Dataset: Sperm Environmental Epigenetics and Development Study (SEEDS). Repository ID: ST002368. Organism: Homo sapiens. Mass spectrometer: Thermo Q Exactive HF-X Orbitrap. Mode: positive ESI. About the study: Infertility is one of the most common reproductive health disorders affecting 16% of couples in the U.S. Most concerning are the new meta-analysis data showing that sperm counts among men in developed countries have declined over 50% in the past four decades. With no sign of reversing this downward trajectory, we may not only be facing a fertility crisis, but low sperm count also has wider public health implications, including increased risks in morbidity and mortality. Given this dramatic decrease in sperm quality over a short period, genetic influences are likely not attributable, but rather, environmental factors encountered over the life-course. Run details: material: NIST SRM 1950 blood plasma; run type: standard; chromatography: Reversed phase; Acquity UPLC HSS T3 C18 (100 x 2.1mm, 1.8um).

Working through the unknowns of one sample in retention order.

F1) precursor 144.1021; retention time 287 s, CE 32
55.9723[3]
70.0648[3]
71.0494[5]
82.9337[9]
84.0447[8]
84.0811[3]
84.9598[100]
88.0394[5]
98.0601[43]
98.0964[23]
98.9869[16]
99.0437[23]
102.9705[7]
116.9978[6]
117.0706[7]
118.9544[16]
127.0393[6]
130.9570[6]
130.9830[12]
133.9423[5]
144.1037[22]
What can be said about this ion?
The ion is C7H14NO2+. The spectrum may be mixed.

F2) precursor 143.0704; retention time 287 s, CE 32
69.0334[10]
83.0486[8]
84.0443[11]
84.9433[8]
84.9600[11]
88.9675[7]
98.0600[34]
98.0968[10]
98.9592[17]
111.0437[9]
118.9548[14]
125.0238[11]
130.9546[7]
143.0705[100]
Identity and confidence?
Ion formula probably C7H11O3+. The call may need more than this one scan. The spectrum may be mixed.

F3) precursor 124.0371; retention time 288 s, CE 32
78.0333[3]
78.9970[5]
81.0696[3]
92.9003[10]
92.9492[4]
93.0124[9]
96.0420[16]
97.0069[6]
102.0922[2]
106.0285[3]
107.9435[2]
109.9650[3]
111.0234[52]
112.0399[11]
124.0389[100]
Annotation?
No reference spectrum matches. No confident formula. Neutral losses: CO to 96.0420. Low-mass fragments fit 106.0285 C6H4NO+. The spectrum may be mixed.

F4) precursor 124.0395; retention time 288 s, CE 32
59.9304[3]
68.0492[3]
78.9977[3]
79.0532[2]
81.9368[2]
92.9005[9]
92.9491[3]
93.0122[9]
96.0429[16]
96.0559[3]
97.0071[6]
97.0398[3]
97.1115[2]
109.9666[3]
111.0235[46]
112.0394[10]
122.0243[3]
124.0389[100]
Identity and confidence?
The ion is C6H6NO2+. A better scan would help confirm this. The spectrum may be mixed.

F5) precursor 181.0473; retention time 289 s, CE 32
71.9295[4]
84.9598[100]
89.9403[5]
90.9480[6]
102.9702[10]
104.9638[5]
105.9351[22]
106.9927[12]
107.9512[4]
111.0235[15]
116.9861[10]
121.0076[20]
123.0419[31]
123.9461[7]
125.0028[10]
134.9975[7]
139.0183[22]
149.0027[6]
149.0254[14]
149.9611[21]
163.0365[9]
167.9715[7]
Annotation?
Ion formula probably C7H10NaO4+. Another ion of the same compound would help confirm this. Much of the strong signal is not assigned to this ion. The spectrum may be mixed.

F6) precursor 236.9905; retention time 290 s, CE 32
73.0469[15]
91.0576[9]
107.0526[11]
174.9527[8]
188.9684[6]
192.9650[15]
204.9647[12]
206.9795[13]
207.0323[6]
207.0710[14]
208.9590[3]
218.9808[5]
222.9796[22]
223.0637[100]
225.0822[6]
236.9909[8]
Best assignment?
Likely siloxane background ion. The spectrum may be mixed.

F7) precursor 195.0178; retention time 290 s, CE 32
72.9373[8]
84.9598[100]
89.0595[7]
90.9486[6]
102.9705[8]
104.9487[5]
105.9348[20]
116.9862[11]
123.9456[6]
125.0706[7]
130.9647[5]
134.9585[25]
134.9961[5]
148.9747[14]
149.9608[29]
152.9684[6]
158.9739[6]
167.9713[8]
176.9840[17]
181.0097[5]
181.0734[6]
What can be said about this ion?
Likely inorganic or metal-containing ion. The spectrum may be mixed.

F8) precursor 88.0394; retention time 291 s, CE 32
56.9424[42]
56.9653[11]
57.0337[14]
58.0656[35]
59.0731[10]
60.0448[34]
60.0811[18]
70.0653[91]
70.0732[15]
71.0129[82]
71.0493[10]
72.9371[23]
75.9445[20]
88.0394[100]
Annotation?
Likely formula C3H5NO2 ([M+H]+, ion C3H6NO2+). The spectrum may be mixed.
